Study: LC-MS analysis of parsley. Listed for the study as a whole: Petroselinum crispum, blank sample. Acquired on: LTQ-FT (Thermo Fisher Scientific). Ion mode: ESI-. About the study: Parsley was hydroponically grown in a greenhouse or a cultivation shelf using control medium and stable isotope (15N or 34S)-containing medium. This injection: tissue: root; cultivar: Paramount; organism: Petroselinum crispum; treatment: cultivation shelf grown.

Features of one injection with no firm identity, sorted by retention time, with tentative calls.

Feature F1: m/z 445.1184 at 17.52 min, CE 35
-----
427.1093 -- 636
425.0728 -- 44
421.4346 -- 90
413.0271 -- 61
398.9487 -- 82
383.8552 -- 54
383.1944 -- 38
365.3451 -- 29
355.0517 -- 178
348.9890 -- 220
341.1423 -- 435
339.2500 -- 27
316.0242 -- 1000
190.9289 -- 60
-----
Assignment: Tentative formulas, best first: C23H20F3N2O2S- 0.43. Precursor loses H2O to 427.1093.

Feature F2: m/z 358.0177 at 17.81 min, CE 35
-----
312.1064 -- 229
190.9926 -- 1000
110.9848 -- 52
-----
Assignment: Tentative formulas, best first: C9H13NO12P- 0.23.

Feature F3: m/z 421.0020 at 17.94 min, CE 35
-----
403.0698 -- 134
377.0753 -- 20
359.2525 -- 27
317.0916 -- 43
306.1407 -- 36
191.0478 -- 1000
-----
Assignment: Tentative formulas, best first: C10H14O16P- 0.13.

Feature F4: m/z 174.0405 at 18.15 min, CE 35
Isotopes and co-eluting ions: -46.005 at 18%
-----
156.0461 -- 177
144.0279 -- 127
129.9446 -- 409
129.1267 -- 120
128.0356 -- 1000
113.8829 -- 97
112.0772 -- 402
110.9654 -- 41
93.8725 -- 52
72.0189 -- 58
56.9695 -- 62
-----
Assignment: Composition C6H8NO5-; not identified further.

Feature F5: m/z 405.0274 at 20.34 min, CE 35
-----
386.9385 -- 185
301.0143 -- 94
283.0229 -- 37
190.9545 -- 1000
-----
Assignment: Likely inorganic or metal-containing ion.

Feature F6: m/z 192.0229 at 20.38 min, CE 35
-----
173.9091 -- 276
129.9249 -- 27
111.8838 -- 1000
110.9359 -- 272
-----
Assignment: Likely inorganic or metal-containing ion. The spectrum may be mixed.

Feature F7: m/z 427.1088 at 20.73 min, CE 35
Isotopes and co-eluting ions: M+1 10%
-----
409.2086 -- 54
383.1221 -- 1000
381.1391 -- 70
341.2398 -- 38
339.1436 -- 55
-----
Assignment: Tentative formulas, best first: C26H20O4P- 0.13.

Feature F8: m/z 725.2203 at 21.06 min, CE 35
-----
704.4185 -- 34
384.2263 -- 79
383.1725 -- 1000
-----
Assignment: Tentative formulas, best first: C35H37N2O15- 0.23.

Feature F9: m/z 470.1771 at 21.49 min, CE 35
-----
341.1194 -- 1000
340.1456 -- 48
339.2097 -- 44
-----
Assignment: Tentative formulas, best first: C22H33NO6PS- 0.08. The spectrum may be mixed.

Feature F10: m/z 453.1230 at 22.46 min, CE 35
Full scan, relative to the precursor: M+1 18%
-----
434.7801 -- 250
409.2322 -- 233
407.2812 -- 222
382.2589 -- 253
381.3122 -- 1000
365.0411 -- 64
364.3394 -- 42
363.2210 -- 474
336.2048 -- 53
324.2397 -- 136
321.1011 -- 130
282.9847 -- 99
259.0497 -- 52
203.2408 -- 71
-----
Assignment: Ion formula probably C15H24F3O12-. Another ion of the same compound would help confirm this. Much of the strong signal is not assigned to this ion.

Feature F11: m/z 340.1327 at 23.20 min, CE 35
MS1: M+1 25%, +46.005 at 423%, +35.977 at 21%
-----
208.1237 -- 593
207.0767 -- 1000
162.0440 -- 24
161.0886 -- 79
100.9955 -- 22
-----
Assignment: Composition C13H23O10-; not identified further. The selected precursor is its M+1 isotope peak.

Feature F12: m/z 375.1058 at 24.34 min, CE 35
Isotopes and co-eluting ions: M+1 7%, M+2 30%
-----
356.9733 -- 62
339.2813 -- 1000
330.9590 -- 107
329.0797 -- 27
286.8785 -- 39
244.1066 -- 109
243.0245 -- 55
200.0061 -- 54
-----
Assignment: Ion formula probably C13H24ClO10-. Another ion of the same compound would help confirm this. Much of the strong signal is not assigned to this ion.

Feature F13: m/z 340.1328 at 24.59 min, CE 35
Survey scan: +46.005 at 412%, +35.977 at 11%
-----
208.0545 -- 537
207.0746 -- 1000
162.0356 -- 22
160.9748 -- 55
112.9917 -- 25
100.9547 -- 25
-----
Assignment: Ion formula probably C13H23O10-. The selected precursor is its M+1 isotope peak.

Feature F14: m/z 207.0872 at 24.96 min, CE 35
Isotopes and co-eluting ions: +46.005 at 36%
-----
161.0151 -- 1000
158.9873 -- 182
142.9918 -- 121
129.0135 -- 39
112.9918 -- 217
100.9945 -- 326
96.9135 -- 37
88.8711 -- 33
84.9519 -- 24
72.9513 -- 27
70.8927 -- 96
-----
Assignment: Ion formula probably C8H15O6-. Much of the strong signal is not assigned to this ion.

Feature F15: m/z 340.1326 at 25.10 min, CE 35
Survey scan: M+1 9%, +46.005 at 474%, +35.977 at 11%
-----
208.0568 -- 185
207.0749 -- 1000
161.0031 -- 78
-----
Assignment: Ion formula probably C13H23O10-. The selected precursor is its M+1 isotope peak.

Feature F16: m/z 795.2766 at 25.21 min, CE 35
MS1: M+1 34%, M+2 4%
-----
397.2159 -- 1000 = C28H29O2-
-----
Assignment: Ion formula probably C30H51O24-.

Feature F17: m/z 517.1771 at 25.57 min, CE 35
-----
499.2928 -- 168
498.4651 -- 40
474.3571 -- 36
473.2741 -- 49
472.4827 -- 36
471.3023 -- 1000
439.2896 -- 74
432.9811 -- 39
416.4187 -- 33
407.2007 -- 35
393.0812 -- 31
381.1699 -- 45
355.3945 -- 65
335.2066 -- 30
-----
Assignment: Ion formula probably C19H33O16-. Much of the strong signal is not assigned to this ion. The spectrum may be mixed.

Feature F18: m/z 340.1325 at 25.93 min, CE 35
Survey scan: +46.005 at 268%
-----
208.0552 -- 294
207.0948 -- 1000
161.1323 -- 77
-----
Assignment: Ion formula probably C13H23O10-. The selected precursor is its M+1 isotope peak.

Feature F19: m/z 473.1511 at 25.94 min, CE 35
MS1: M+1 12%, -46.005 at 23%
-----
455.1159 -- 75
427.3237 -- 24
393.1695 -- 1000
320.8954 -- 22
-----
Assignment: Tentative formulas, best first: C25H24F3N2O2S- 0.50.

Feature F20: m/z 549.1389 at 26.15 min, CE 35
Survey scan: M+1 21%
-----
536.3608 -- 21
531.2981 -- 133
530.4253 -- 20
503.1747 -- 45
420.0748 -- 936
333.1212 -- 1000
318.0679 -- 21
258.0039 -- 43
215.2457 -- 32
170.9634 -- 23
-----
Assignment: Tentative formulas, best first: C21H29N2O13S- 0.45; C16H31N4O13P2- 0.14.

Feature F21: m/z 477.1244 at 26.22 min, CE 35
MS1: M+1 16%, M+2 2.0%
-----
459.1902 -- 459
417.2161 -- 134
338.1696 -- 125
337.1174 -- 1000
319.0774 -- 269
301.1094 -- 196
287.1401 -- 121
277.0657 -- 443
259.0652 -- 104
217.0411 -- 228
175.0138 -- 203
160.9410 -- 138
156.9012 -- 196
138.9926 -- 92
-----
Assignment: Ion formula probably C19H25O14-. This scan alone may not settle the call. Much of the strong signal is not assigned to this ion.

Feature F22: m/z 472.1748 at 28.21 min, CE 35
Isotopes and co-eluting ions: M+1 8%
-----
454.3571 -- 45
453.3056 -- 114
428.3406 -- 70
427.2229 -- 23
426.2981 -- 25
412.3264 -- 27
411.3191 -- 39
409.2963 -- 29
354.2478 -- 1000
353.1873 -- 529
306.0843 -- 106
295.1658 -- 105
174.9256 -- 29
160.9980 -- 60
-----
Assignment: Ion formula probably C18H31O14-. The selected precursor is its M+1 isotope peak.

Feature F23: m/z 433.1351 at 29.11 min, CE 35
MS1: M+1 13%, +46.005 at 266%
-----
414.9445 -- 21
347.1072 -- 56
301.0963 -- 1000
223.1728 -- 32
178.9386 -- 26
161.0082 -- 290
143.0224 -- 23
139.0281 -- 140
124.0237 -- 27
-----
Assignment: Ion formula probably C18H25O12-. This scan alone may not settle the call. Much of the strong signal is not assigned to this ion.

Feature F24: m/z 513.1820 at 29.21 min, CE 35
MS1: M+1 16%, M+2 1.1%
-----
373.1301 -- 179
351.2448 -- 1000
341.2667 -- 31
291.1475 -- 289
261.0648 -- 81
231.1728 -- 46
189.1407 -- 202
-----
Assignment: Composition C20H33O15-; not identified further. This scan alone may not settle the call. Much of the strong signal is not assigned to this ion.

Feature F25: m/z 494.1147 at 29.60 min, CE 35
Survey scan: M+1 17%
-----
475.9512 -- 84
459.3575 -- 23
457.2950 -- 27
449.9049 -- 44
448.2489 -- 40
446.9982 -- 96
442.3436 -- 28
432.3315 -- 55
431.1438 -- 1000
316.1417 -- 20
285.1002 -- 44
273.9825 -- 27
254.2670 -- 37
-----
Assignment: Tentative formulas, best first: C26H19F3N3O2S- 0.08.

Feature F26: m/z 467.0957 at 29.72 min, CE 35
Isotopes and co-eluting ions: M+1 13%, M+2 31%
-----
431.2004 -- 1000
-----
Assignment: Composition C18H24ClO12-; not identified further. Another ion of the same compound would help confirm this. Much of the strong signal is not assigned to this ion.

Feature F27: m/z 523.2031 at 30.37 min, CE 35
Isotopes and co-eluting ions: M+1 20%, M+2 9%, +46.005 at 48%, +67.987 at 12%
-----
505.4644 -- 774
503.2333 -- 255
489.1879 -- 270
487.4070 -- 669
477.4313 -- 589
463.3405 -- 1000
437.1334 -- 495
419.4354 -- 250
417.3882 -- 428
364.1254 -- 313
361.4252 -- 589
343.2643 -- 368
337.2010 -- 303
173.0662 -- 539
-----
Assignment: Ion formula probably C22H35O14-. This scan alone may not settle the call. Much of the strong signal is not assigned to this ion.

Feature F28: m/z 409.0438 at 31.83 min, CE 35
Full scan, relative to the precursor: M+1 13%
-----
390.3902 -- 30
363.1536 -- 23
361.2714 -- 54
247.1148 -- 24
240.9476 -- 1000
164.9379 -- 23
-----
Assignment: Tentative formulas, best first: C14H17O12S- 0.12.

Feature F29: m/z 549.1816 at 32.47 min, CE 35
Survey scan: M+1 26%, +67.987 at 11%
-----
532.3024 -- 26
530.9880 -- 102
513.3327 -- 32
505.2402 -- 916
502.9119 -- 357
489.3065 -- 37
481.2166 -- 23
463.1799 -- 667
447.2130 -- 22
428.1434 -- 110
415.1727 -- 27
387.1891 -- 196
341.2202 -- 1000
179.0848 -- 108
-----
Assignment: Ion formula probably C23H33O15-. Much of the strong signal is not assigned to this ion.
